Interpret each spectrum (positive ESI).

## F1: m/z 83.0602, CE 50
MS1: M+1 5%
(42.0338, 100) = C2H4N+ loss of C2H3N, (83.0604, 20) = C4H7N2+ (precursor), (75.9813, 3), (46.2972, 3)
Interpretation: The ion is C4H7N2+. A better scan would help confirm this. Elutes at 18.1 min.

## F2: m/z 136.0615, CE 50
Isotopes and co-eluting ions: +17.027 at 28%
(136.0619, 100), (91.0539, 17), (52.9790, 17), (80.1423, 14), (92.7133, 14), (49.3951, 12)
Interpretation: Ion formula probably C5H6N5+. A better scan would help confirm this. Elutes at 18.1 min.

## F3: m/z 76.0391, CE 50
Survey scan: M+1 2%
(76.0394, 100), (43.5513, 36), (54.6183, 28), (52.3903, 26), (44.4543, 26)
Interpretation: Ion formula probably C2H6NO2+. A better scan would help confirm this. Some main peaks are unassigned, so the spectrum may be mixed. Elutes at 18.2 min.

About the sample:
Instrument: Thermo Orbitrap Exploris 240
Run type: blank
Study: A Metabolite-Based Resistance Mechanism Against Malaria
